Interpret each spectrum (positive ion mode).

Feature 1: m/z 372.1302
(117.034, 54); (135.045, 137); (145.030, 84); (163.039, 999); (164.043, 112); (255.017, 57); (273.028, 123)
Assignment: [M+NH4]+ of C16H18O9; best candidate, uncertain: Chlorogenic Acid, O=C(C=Cc1ccc(O)c(O)c1)OC1CC(O)(C(=O)O)CC(O)C1O. This ion alone may not settle the call. Observed at 2.2 min.

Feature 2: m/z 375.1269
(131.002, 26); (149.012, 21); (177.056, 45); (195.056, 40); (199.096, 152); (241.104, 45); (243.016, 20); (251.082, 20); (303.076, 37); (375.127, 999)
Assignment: Best ion formula, uncertain: C14H24NaO10+. This scan alone may not settle the call. Observed at 2.9 min.

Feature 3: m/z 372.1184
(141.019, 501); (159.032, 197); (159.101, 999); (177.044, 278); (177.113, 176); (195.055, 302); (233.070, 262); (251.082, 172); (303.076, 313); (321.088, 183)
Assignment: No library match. No confident formula. By mass alone: 159.101 C8H15O3+, 141.019 C6H5O4+. Observed at 3.0 min.

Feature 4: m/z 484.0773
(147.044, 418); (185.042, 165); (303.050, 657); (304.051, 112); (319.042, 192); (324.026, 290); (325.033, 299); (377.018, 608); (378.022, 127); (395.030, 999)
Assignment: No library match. Ranked ion formulas (unconfirmed): C13H24N3NaO11PS+ (score 0.10, explains 94%). Observed at 3.8 min.

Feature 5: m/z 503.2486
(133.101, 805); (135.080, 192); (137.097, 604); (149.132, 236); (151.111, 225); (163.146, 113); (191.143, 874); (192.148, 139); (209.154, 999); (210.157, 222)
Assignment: Fragment formulas: 209.154 C13H21O2+, 191.143 C13H19O+, 149.132 C11H17+, 137.097 C9H13O+, 135.080 C9H11O+, 133.101 C10H13+. [M+H]+ of C24H38O11; a weak lead is CC1=C(C=CC(C)OC2OC(COC3OCC(O)C(O)C3O)C(O)C(O)C2O)C(C)(C)CC(=O)C1 or something close to it. Class: Fatty Acyls. Observed at 3.9 min.
Candidates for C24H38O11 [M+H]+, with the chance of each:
  CC1=C(C=CC(C)OC2OC(COC3OCC(O)C(O)C3O)C(O)C(O)C2O)C(C)(C)CC(=O)C1, p=0.25
  CC1=CC(=O)CC(C)(C)C1C=CC(C)OC1OC(COC2OC(CO)C(O)C2O)C(O)C(O)C1O, p=0.07
  CC1=C(C=CC(C)OC2OC(CO)C(O)C(O)C2OC2OCC(O)(CO)C2O)C(C)(C)CC(=O)C1, p=0.05
  3-Oxo-alpha-ionol 9-[apiosyl-(1->6)-glucoside], CC1=CC(=O)CC(C)(C)C1C=CC(C)OC1OC(COC2OCC(O)(CO)C2O)C(O)C(O)C1O, p=0.03
  other, p=0.60

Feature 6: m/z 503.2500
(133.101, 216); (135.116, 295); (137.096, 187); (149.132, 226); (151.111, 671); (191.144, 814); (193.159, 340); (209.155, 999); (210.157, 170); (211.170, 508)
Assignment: The ion is C24H39O11+. Class: Fatty Acyls. This scan alone may not settle the call. Observed at 4.0 min.

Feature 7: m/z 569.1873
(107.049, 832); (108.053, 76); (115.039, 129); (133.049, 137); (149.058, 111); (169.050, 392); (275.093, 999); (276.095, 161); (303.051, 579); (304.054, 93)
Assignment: The ion is C26H33O14+. Class: Flavonoids. Observed at 4.0 min.

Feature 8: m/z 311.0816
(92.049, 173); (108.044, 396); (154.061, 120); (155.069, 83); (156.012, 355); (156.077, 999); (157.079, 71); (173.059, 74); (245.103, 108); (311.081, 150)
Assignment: Fragment formulas: 156.077 C6H10N3O2+, 156.012 C6H6NO2S+, 108.044 C6H6NO+. Likely Sulfadimethoxine, COc1cc(NS(=O)(=O)c2ccc(N)cc2)nc(OC)n1 (C12H14N4O4S, [M+H]+). Class: Benzene and substituted derivatives. Observed at 4.4 min.
Candidates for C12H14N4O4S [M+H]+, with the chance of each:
  Sulfadimethoxine, COc1cc(NS(=O)(=O)c2ccc(N)cc2)nc(OC)n1, p=0.79
  sulphamoprine, COc1cc(OC)nc(NS(=O)(=O)c2ccc(N)cc2)n1, p=0.09
  Sulfadoxine, COc1ncnc(NS(=O)(=O)c2ccc(N)cc2)c1OC, p=0.05
  other, p=0.07

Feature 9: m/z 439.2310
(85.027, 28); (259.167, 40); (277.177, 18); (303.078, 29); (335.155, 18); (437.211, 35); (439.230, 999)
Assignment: Best ion formula, uncertain: C21H36NaO8+. Observed at 4.4 min.

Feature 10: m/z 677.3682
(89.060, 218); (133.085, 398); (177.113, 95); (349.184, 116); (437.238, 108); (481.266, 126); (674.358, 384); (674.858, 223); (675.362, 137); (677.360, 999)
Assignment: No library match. No confident formula. By mass alone: 89.060 C4H9O2+. Often a marker: 89.060 (polyethylene glycol unit); isomers are possible. Observed at 4.4 min.

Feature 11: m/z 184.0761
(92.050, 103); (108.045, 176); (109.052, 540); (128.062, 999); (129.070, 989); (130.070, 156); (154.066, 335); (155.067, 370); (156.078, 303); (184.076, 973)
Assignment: Ion C12H10NO+, likely [M+H]+ of C12H9NO; structure open. Observed at 5.1 min.
Candidates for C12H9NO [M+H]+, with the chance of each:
  Phenoxazine, c1ccc2c(c1)Nc1ccccc1O2, p=0.23
  other, p=0.77

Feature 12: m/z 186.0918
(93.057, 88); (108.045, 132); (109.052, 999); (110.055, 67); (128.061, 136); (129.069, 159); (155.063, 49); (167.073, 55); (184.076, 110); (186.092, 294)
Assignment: Peaks explained: 129.069 C10H9+, 108.045 C6H6NO+. [M+H]+ of C12H11NO; a weak lead is 4-Hydroxydiphenylamine, Oc1ccc(Nc2ccccc2)cc1 or something close to it. Observed at 5.1 min.
Candidates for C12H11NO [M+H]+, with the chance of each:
  4-Hydroxydiphenylamine, Oc1ccc(Nc2ccccc2)cc1, p=0.45
  3-hydroxydiphenylamine, Oc1cccc(Nc2ccccc2)c1, p=0.08
  other, p=0.47

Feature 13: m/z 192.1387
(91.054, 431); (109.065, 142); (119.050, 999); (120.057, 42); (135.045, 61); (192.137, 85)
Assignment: The ion is C12H18NO+. Class: Benzene and substituted derivatives. This scan alone may not settle the call. Observed at 5.3 min.

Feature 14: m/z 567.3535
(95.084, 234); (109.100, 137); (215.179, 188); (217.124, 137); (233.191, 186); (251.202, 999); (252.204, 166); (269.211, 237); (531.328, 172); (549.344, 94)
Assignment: Best ion formula, uncertain: C31H51O9+. This ion alone may not settle the call. Observed at 5.4 min.

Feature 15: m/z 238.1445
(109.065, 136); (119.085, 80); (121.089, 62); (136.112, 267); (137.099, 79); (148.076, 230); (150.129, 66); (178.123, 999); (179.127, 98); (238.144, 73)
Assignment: Ion C13H20NO3+, likely [M+H]+ of C13H19NO3; structure open. Observed at 5.4 min.

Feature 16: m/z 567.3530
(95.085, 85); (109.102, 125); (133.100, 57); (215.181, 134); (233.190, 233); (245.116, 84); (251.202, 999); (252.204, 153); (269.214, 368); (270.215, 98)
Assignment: Best ion formula, uncertain: C31H51O9+. Observed at 5.4 min.

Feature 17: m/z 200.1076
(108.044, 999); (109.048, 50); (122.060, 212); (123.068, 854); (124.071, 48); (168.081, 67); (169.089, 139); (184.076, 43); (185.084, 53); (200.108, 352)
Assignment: [M+H]+ of C13H13NO; best candidate, uncertain: 4-methoxy-N-phenylaniline, COc1ccc(Nc2ccccc2)cc1. Class: Phenol ethers. Observed at 6.3 min.
Candidates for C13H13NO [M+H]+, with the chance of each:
  4-methoxy-N-phenylaniline, COc1ccc(Nc2ccccc2)cc1, p=0.67
  other, p=0.33

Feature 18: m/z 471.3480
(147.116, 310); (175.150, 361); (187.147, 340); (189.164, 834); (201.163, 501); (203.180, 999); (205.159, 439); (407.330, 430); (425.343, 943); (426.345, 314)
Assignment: Assigned ions: 203.180 C15H23+, 189.164 C14H21+. Ion C30H47O4+, likely [M+H]+ of C30H46O4; structure open. Class: Prenol lipids. Observed at 6.3 min.
Candidates, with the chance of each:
  CC1(C)CCC2(C(=O)O)CCC3(C)C(=CCC4C5(C)CCC(=O)C(C)(CO)C5CCC43C)C2C1 as [M+H]+, p=0.06
  C=C(C)C1CCC2(C(=O)O)CCC3(C)C(CCC4C5(C)CCC(=O)C(C)(C)C5C(O)CC43C)C12 as [M+H]+, p=0.06
  Asiatic Acid, CC1CCC2(C(=O)O)CCC3(C)C(=CCC4C5(C)CC(O)C(O)C(C)(CO)C5CCC43C)C2C1C as [M+H-H2O]+, p=0.03
  other, p=0.85

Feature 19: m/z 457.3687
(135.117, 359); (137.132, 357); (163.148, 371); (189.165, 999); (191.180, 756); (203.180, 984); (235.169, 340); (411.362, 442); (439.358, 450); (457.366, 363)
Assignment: [M+H]+ of C30H48O3; a weak lead is Oleanolic acid, CC1(C)CCC2(C(=O)O)CCC3(C)C(=CCC4C5(C)CCC(O)C(C)(C)C5CCC43C)C2C1 or something close to it. Class: Prenol lipids. Observed at 6.7 min.
Candidates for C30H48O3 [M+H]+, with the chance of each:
  Oleanolic acid, CC1(C)CCC2(C(=O)O)CCC3(C)C(=CCC4C5(C)CCC(O)C(C)(C)C5CCC43C)C2C1, p=0.20
  Ursolic acid, CC1CCC2(C(=O)O)CCC3(C)C(=CCC4C5(C)CCC(O)C(C)(C)C5CCC43C)C2C1C, p=0.12
  Katonic acid, CC1(C(=O)O)CCC2(C)CCC3(C)C(=CCC4C5(C)CCC(O)C(C)(C)C5CCC43C)C2C1, p=0.07
  Ursolic acid (Malol), CC1CC(C(=O)O)C2CCC3(C)C(=CCC4C5(C)CCC(O)C(C)(C)C5CCC43C)C2C1C, p=0.05
  Oleanolic Acid (Caryophyllin), CC1(C)CC(C(=O)O)C2CCC3(C)C(=CCC4C5(C)CCC(O)C(C)(C)C5CCC43C)C2C1, p=0.05
  other, p=0.51

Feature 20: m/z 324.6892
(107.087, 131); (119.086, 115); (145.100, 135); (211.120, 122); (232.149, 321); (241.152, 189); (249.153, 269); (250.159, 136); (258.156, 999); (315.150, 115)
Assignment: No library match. No confident formula. By mass alone: 119.086 C9H11+. Observed at 6.8 min.

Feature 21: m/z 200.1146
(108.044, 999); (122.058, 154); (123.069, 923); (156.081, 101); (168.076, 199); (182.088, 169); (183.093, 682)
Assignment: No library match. No confident formula. Observed at 6.9 min.

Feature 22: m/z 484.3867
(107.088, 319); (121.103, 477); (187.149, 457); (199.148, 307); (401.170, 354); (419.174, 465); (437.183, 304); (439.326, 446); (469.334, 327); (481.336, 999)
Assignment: Best ion formula, uncertain: C24H54NO8+. This scan alone may not settle the call. Observed at 7.2 min.

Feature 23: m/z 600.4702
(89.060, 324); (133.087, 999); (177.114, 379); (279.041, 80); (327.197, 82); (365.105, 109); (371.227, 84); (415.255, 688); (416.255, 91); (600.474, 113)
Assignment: Main product ions: 415.255 C18H39O10+, 133.087 C6H13O3+, 89.060 C4H9O2+. [M+NH4]+ of C30H62O10; probably Polidocanol, CCCCCCCCCCCCOCCOCCOCCOCCOCCOCCOCCOCCOCCO or a near isomer. Class: Organooxygen compounds. Observed at 7.7 min.
Candidates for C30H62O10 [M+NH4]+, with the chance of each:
  Polidocanol, CCCCCCCCCCCCOCCOCCOCCOCCOCCOCCOCCOCCOCCO, p=0.72
  other, p=0.28

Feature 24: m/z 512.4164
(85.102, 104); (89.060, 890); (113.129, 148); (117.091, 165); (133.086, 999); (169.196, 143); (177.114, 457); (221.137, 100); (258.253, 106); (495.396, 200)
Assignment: [M+NH4]+ of C26H54O8; a weak lead is Dodecylheptaglycol, CCCCCCCCCCCCOCCOCCOCCOCCOCCOCCOCCO or something close to it. Class: Organooxygen compounds. Observed at 7.9 min.
Candidates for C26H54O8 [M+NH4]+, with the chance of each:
  Dodecylheptaglycol, CCCCCCCCCCCCOCCOCCOCCOCCOCCOCCOCCO, p=0.68
  other, p=0.32

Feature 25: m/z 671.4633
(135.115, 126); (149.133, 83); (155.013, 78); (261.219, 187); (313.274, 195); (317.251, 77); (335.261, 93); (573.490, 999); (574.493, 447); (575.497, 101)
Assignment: The ion is C37H68O8P+. Observed at 9.0 min.

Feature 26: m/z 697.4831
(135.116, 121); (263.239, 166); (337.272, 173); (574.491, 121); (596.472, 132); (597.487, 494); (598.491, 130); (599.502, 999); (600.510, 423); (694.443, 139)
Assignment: Ion C39H70O8P+, likely [M+H]+ of C39H69O8P; structure open. Class: Glycerophospholipids. This scan alone may not settle the call. Observed at 9.0 min.

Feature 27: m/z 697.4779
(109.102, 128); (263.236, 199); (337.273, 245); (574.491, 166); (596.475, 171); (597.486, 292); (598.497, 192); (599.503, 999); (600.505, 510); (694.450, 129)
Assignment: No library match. No confident formula. By mass alone: 109.102 C8H13+. Observed at 9.0 min.

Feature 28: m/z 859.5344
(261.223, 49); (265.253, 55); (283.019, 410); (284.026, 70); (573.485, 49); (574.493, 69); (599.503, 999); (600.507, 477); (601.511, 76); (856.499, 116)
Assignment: A weak lead: PI 36:4, C45H79O13P, [M+H]+. Observed at 9.0 min.

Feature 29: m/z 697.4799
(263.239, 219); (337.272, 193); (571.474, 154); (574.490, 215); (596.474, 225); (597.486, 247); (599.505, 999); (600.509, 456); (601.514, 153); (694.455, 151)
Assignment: A weak lead: PA 36:4, C39H69O8P, [M+H]+. Observed at 9.1 min.

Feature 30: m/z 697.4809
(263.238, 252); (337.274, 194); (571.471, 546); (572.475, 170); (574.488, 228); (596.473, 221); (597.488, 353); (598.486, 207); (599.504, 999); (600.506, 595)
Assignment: Peaks explained: 599.504 C39H67O4+, 597.488 C39H65O4+, 571.471 C37H63O4+, 337.274 C21H37O3+, 263.238 C18H31O+. Ion C39H70O8P+, likely [M+H]+ of C39H69O8P; structure open. Observed at 9.1 min.

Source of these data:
Source given for the study: food metagenome
Acquired on: maXis
Study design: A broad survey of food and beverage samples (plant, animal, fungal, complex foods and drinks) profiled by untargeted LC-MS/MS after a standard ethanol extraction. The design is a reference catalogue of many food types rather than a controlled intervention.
Sample metadata: method: C18 reverse phase UHPLC, ESI positive, Bruker maXis impact HD; setting: solid material, frozen; food category: food_source_plant; material: Apple_raw; extract: ethanol-water (19:1)
Dataset: GFOP - Food - Beverage - Data set 1
